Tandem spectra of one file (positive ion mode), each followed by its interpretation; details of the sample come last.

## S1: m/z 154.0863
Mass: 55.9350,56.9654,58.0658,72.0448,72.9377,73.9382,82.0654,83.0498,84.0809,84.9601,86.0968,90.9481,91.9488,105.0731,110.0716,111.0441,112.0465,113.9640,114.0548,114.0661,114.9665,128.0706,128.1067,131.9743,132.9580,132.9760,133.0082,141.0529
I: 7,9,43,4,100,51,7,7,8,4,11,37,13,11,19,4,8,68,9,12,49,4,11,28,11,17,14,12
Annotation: Best ion formula, uncertain: C8H12NO2+. Much of the strong signal is not assigned to this ion. It comes off at 144 s.

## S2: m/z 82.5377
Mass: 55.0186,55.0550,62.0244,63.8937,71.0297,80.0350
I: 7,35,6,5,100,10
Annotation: No confident match or formula. It comes off at 218 s.

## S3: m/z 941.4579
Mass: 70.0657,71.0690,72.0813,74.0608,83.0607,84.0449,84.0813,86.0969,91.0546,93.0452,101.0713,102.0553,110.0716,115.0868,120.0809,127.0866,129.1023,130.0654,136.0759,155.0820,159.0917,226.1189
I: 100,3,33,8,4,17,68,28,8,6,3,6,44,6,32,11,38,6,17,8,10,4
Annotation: Fragments with one fitting formula: 159.0917 C10H11N2+, 155.0820 C7H11N2O2+, 136.0759 C8H10NO+, 130.0654 C9H8N+, 120.0809 C8H10N+, 115.0868 C5H11N2O+, 110.0716 C5H8N3+, 102.0553 C4H8NO2+, 93.0452 C5H5N2+, 91.0546 C7H7+, 86.0969 C5H12N+, 84.0813 C5H10N+, 84.0449 C4H6NO+, 74.0608 C3H8NO+, 72.0813 C4H10N+, 70.0657 C4H8N+. Possible markers: 136.0759 (tyrosine immonium), 120.0809 (phenylalanine immonium), 110.0716 (histidine immonium). It comes off at 272 s.

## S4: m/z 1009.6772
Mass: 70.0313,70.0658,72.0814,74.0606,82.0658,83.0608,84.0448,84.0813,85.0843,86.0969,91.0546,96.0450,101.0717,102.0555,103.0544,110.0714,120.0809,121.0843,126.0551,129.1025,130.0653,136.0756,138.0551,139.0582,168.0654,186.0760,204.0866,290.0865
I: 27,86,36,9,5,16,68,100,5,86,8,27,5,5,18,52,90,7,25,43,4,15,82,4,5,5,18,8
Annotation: Fragments with one fitting formula: 129.1025 C6H13N2O+, 120.0809 C8H10N+, 110.0714 C5H8N3+, 103.0544 C8H7+, 96.0450 C5H6NO+, 91.0546 C7H7+, 86.0969 C5H12N+, 84.0813 C5H10N+, 84.0448 C4H6NO+, 83.0608 C4H7N2+, 74.0606 C3H8NO+, 72.0814 C4H10N+, 70.0658 C4H8N+. Possible markers: 120.0809 (phenylalanine immonium), 110.0714 (histidine immonium), 86.0969 (leucine or isoleucine immonium). It comes off at 305 s.

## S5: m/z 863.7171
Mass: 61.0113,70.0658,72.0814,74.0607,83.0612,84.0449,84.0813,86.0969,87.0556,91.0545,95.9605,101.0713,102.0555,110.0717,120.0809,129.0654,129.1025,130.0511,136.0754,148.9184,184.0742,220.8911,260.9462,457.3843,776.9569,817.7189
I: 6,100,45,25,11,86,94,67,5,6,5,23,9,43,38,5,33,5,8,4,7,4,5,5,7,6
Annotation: Fragments with one fitting formula: 129.1025 C6H13N2O+, 120.0809 C8H10N+, 110.0717 C5H8N3+, 102.0555 C4H8NO2+, 101.0713 C4H9N2O+, 91.0545 C7H7+, 87.0556 C3H7N2O+, 86.0969 C5H12N+, 84.0813 C5H10N+, 84.0449 C4H6NO+, 83.0612 C4H7N2+, 74.0607 C3H8NO+, 72.0814 C4H10N+, 70.0658 C4H8N+. Possible markers: 120.0809 (phenylalanine immonium), 110.0717 (histidine immonium), 84.0813 (lysine or pipecolate immonium). It comes off at 326 s.

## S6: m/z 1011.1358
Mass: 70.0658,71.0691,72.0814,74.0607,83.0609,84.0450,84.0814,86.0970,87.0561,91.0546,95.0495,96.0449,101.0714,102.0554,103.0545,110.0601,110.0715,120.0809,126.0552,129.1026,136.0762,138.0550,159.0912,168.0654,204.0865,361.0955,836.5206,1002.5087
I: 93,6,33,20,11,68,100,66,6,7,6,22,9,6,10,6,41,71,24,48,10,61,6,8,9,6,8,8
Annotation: Fragments with one fitting formula: 136.0762 C8H10NO+, 129.1026 C6H13N2O+, 126.0552 C6H8NO2+, 120.0809 C8H10N+, 110.0715 C5H8N3+, 103.0545 C8H7+, 102.0554 C4H8NO2+, 101.0714 C4H9N2O+, 96.0449 C5H6NO+, 95.0495 C6H7O+, 91.0546 C7H7+, 87.0561 C3H7N2O+, 86.0970 C5H12N+, 84.0814 C5H10N+, 84.0450 C4H6NO+, 83.0609 C4H7N2+, 74.0607 C3H8NO+, 72.0814 C4H10N+, 70.0658 C4H8N+. Possible markers: 120.0809 (phenylalanine immonium), 110.0715 (histidine immonium), 86.0970 (leucine or isoleucine immonium). It comes off at 328 s.

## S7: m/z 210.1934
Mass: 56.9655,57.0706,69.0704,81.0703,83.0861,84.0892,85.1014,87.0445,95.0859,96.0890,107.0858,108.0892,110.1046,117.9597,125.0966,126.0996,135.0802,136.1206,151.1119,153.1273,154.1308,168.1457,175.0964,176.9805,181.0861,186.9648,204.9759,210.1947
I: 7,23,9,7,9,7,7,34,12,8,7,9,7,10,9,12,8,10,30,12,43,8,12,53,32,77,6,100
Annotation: The ion is C14H25O+. What was isolated is the M+1 isotope of that ion. It comes off at 354 s.

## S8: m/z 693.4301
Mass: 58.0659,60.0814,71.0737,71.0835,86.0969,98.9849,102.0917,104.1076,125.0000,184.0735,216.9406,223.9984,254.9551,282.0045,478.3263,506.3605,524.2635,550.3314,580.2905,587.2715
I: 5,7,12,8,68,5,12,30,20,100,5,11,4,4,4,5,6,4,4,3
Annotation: Fragments with one fitting formula: 104.1076 C5H14NO+, 102.0917 C5H12NO+, 86.0969 C5H12N+, 60.0814 C3H10N+, 58.0659 C3H8N+. Possible markers: 104.1076 (choline). It comes off at 434 s.

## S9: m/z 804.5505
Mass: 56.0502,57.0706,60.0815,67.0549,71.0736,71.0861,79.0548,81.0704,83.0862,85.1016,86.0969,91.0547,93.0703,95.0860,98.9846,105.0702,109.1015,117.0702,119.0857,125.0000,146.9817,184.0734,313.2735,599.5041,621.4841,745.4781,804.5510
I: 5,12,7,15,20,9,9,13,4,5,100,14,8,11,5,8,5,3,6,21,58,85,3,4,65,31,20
ion: C3H6N+,C4H9+,C3H10N+,C5H7+,-,C5H11+,C6H7+,C6H9+,-,C6H13+,C5H12N+,C7H7+,C7H9+,C7H11+,-,C8H9+,C8H13+,-,C9H11+,-,C2H5NaO4P+,-,-,-,-,C41H71NaO8P+,C44H80NNaO8P+ (precursor)
Annotation: C44H80NNaO8P+; most likely C44H80NO8P as [M+Na]+. No structure assigned. Class: Glycerophospholipids. It comes off at 542 s.

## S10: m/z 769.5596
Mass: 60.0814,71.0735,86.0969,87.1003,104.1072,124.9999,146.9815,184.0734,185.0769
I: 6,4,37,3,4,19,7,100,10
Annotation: Fragments with one fitting formula: 86.0969 C5H12N+, 60.0814 C3H10N+. It comes off at 564 s.

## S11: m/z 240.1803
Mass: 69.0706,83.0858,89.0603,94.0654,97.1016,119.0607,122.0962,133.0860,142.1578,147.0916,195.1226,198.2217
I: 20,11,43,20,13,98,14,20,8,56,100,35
ion: C5H9+,C6H11+,C4H9O2+,-,C7H13+,-,-,-,-,-,C8H19O5+,-
Annotation: The ion is C10H26NO5+. Class: Organooxygen compounds. A better scan would help confirm this. It comes off at 724 s.

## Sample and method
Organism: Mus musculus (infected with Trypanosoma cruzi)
Instrument: Q Exactive
Run details: health: acute Chagas disease; latitude and longitude as deposited: 35.19 N, 97.44 W; extract: methanol (100%); treatment: vehicle; material: blood plasma; method: polar C18, positive mode, Q Exactive
Title: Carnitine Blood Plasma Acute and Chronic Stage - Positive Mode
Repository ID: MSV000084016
